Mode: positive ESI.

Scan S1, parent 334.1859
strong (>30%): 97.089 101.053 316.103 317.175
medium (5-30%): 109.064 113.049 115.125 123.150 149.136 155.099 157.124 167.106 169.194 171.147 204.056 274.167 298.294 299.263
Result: Ion formula probably C15H28NO7+. This scan alone may not settle the call. Much of the strong signal is not assigned to this ion. Eluted at 763 s.

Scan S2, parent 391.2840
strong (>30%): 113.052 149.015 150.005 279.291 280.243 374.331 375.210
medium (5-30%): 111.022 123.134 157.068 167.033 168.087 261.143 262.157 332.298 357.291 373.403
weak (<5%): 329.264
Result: Ion C24H39O4+, likely [M+H]+ of C24H38O4; structure open. Much of the strong signal is not assigned to this ion. Eluted at 765 s.

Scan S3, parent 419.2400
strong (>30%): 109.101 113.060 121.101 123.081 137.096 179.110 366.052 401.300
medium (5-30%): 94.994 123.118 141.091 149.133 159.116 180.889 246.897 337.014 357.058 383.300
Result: Ion formula probably C22H36NaO6+. Estimated probability 0.66. Eluted at 765 s.
Annotated peaks: 149.133 C11H17+; 141.091 C8H13O2+; 137.096 C9H13O+; 123.118 C9H15+; 123.081 C8H11O+; 121.101 C9H13+; 113.060 C6H9O2+; 109.101 C8H13+

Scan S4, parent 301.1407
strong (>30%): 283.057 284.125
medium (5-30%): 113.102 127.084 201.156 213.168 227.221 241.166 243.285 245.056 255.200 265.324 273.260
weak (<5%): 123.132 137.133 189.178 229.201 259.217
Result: The ion is C16H22NaO4+. Another ion of the same compound would help confirm this. Much of the strong signal is not assigned to this ion. Eluted at 768 s.

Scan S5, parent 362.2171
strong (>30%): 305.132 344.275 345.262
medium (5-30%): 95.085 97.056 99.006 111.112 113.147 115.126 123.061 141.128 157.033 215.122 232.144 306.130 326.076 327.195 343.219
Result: The ion is C17H32NO7+. This scan alone may not settle the call. Much of the strong signal is not assigned to this ion. Eluted at 769 s.

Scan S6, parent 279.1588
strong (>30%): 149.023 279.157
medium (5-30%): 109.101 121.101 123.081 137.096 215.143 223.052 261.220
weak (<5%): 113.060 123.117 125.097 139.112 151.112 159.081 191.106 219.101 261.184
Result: Ion C16H23O4+, likely [M+H]+ of C16H22O4; structure open. Likely class: Benzene and substituted derivatives. Estimated probability 0.89. Eluted at 770 s.
Annotated peaks: 279.157 C16H23O4+ (precursor); 219.101 C13H15O3+ loss of C3H8O; 215.143 C15H19O+ loss of CH2O2 + H2O; 191.106 C12H15O2+ loss of C4H8O2; 159.081 C11H11O+ loss of C5H12O3; 151.112 C10H15O+ loss of C6H8O3; 149.023 C8H5O3+ loss of C8H18O; 137.096 C9H13O+ loss of C7H10O3; 123.081 C8H11O+ loss of C8H12O3; 121.101 C9H13+ loss of C7H10O4; 113.060 C6H9O2+ loss of C10H14O2; 109.101 C8H13+ loss of C8H10O4
Candidates for C16H22O4 [M+H]+, with the chance of each: Dibutyl phthalate, CCCCOC(=O)c1ccccc1C(=O)OCCCC (0.30); Diisobutyl phthalate, CC(C)COC(=O)c1ccccc1C(=O)OCC(C)C (0.05); Octyl hydrogen phthalate, CCCCCCCCOC(=O)c1ccccc1C(=O)O (0.03); MEHP, CCCCC(CC)COC(=O)c1ccccc1C(=O)O (0.03); something else (0.59)

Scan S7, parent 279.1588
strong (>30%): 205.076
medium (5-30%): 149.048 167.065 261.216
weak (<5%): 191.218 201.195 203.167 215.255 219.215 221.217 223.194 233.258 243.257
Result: The ion is C16H23O4+. This scan alone may not settle the call. Much of the strong signal is not assigned to this ion. Eluted at 771 s.

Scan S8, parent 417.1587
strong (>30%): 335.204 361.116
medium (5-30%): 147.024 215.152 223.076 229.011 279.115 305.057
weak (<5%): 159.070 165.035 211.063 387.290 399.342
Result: Ion formula probably C19H31O6P2+. This scan alone may not settle the call. Much of the strong signal is not assigned to this ion. Eluted at 771 s.

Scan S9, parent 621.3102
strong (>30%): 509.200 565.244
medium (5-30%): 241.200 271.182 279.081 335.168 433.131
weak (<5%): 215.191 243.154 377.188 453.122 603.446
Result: The ion is C33H51O7P2+. This scan alone may not settle the call. Eluted at 772 s.

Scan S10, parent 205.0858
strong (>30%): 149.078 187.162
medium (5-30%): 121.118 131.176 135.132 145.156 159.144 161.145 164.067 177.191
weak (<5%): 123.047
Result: Ion formula probably C12H13O3+. This scan alone may not settle the call. Much of the strong signal is not assigned to this ion. Eluted at 773 s.

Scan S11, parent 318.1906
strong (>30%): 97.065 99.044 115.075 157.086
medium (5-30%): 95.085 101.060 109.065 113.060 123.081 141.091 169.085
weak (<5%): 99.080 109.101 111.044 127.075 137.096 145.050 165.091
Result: Ion C15H28NO6+, likely [M+NH4]+ of C15H24O6; structure open. Estimated probability 0.88. Eluted at 775 s.
Annotated peaks: 157.086 C8H13O3+ loss of C7H15NO3; 145.050 C6H9O4+ loss of C9H19NO2; 141.091 C8H13O2+ loss of C7H15NO4; 137.096 C9H13O+ loss of C6H15NO5; 127.075 C7H11O2+ loss of C8H17NO4; 123.081 C8H11O+ loss of C7H17NO5; 115.075 C6H11O2+; 113.060 C6H9O2+; 111.044 C6H7O2+; 109.101 C8H13+; 109.065 C7H9O+; 101.060 C5H9O2+; 99.044 C5H7O2+; 97.065 C6H9O+; 95.085 C7H11+
Candidates for C15H24O6 [M+NH4]+, with the chance of each: CC=COC1C(C2COC(C)(C)O2)OC2OC(C)(C)OC21 (0.11); something else (0.89)

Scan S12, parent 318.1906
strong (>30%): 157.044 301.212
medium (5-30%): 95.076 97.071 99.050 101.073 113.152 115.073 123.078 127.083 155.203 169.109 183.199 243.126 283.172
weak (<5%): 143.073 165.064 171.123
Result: The ion is C15H28NO6+. This scan alone may not settle the call. Much of the strong signal is not assigned to this ion. Eluted at 776 s.

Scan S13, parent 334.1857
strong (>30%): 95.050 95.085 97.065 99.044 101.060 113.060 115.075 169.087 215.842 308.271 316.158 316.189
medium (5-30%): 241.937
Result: Ion C15H28NO7+, likely [M+NH4]+ of C15H24O7; structure open. This scan alone may not settle the call. Estimated probability 0.74. Eluted at 776 s.
Annotated peaks: 169.087 C9H13O3+ loss of C6H15NO4; 115.075 C6H11O2+; 113.060 C6H9O2+; 101.060 C5H9O2+; 99.044 C5H7O2+; 97.065 C6H9O+; 95.085 C7H11+; 95.050 C6H7O+

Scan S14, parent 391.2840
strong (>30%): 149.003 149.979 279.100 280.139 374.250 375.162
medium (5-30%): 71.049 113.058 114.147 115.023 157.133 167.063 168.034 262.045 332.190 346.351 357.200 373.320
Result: Ion formula probably C24H39O4+. Much of the strong signal is not assigned to this ion. Eluted at 777 s.

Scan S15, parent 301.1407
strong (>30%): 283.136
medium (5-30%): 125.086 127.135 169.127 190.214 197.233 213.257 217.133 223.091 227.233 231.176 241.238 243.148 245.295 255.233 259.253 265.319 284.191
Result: The ion is C16H22NaO4+. Another ion of the same compound would help confirm this. Much of the strong signal is not assigned to this ion. Eluted at 779 s.

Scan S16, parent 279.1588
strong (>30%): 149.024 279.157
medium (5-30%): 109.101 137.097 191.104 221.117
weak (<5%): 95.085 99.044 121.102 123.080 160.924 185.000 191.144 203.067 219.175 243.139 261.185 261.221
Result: Ion C16H23O4+, likely [M+H]+ of C16H22O4; structure open. Likely class: Benzene and substituted derivatives. Estimated probability 0.95. Eluted at 782 s.
Annotated peaks: 279.157 C16H23O4+ (precursor); 221.117 C13H17O3+ loss of C3H6O; 149.024 C8H5O3+ loss of C8H18O; 137.097 C9H13O+ loss of C7H10O3; 109.101 C8H13+ loss of C8H10O4
Candidates for C16H22O4 [M+H]+, with the chance of each: Dibutyl phthalate, CCCCOC(=O)c1ccccc1C(=O)OCCCC (0.30); Diisobutyl phthalate, CC(C)COC(=O)c1ccccc1C(=O)OCC(C)C (0.07); MEHP, CCCCC(CC)COC(=O)c1ccccc1C(=O)O (0.05); something else (0.58)

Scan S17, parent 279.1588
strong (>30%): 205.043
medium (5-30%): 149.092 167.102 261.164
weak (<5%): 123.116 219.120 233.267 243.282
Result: The ion is C16H23O4+. This scan alone may not settle the call. Much of the strong signal is not assigned to this ion. Eluted at 783 s.

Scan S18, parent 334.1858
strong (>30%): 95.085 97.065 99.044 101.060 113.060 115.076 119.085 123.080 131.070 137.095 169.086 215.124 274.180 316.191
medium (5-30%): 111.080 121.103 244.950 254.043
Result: Ion C15H28NO7+, likely [M+NH4]+ of C15H24O7; structure open. This scan alone may not settle the call. Estimated probability 0.75. Eluted at 783 s.
Annotated peaks: 169.086 C9H13O3+ loss of C6H15NO4; 137.095 C9H13O+ loss of C6H15NO6; 131.070 C6H11O3+; 123.080 C8H11O+; 119.085 C9H11+; 115.076 C6H11O2+; 113.060 C6H9O2+; 111.080 C7H11O+; 101.060 C5H9O2+; 99.044 C5H7O2+; 97.065 C6H9O+; 95.085 C7H11+

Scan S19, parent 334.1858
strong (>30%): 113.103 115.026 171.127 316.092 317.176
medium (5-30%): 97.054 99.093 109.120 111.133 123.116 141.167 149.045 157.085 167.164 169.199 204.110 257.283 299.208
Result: The ion is C15H28NO7+. This scan alone may not settle the call. Much of the strong signal is not assigned to this ion. Eluted at 784 s.

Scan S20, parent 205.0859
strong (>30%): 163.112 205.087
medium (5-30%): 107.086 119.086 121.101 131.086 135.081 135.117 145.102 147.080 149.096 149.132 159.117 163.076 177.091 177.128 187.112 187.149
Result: Ion formula probably C12H13O3+. This scan alone may not settle the call. Eluted at 784 s.

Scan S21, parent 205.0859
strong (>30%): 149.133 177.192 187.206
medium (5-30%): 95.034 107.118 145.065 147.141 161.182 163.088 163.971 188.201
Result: Ion formula probably C12H13O3+. This scan alone may not settle the call. Much of the strong signal is not assigned to this ion. Eluted at 784 s.

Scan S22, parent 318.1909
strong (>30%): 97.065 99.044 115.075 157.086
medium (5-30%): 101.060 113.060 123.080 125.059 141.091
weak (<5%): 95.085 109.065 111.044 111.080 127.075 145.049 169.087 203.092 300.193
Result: Ion C15H28NO6+, likely [M+NH4]+ of C15H24O6; structure open. Estimated probability 0.88. Eluted at 785 s.
Annotated peaks: 169.087 C9H13O3+ loss of C6H15NO3; 157.086 C8H13O3+ loss of C7H15NO3; 141.091 C8H13O2+ loss of C7H15NO4; 125.059 C7H9O2+ loss of C8H19NO4; 123.080 C8H11O+ loss of C7H17NO5; 115.075 C6H11O2+; 113.060 C6H9O2+; 109.065 C7H9O+; 101.060 C5H9O2+; 99.044 C5H7O2+; 97.065 C6H9O+
Candidates for C15H24O6 [M+NH4]+, with the chance of each: CC=COC1C(C2COC(C)(C)O2)OC2OC(C)(C)OC21 (0.11); something else (0.89)

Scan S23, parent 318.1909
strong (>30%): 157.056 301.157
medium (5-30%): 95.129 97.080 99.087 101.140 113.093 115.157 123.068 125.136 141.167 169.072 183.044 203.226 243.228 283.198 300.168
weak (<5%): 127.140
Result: The ion is C15H28NO6+. This scan alone may not settle the call. Much of the strong signal is not assigned to this ion. Eluted at 785 s.

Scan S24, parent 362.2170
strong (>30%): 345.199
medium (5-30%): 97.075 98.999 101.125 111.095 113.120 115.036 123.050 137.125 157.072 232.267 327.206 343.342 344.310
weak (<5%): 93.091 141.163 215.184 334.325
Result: The ion is C17H32NO7+. This scan alone may not settle the call. Much of the strong signal is not assigned to this ion. Eluted at 788 s.

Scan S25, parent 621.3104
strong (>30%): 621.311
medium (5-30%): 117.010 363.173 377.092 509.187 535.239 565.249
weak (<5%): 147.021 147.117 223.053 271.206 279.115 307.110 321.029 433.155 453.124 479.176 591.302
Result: Ion C33H51O7P2+, likely [M+H]+ of C33H50O7P2; structure open. This scan alone may not settle the call. Estimated probability 0.83. Eluted at 790 s.
Annotated peaks: 621.311 C33H51O7P2+ (precursor); 591.302 C32H49O6P2+ loss of CH2O; 565.249 C29H43O7P2+ loss of C4H8; 535.239 C28H41O6P2+ loss of C5H10O; 509.187 C25H35O7P2+ loss of C8H16; 479.176 C24H33O6P2+ loss of C9H18O; 453.124 C21H27O7P2+ loss of C12H24; 433.155 C19H31O7P2+ loss of C14H20; 377.092 C15H23O7P2+; 363.173 C20H28O4P+; 321.029 C11H15O7P2+; 307.110 C16H20O4P+; 279.115 C15H20O3P+; 271.206 C19H27O+; 223.053 C11H12O3P+; 147.117 C11H15+; 147.021 C5H8O3P+
Candidates for C33H50O7P2 [M+H]+, with the chance of each: CC(C)(C)c1ccc(OP2OCC3(CO2)COP(=O)(Oc2ccc(C(C)(C)C)cc2C(C)(C)C)OC3)c(C(C)(C)C)c1 (0.29); CC(C)(C)c1ccc(OP2(=O)OCC3(CO2)COP(=O)(c2ccc(C(C)(C)C)cc2C(C)(C)C)OC3)c(C(C)(C)C)c1 (in silico) (0.03); something else (0.68)

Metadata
Source: Homo sapiens
Mass spectrometer: LTQ Orbitrap Velos
Time: 24 h
Treatment: Ebola virus infection
Material: hepatocarcinoma cell line cells
Method: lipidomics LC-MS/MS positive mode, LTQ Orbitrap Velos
Extract: chloroform/methanol lipid phase (MPLEx)
Dataset: Hepatocarcinoma cell line Lipidome response to Ebola (GNPS)
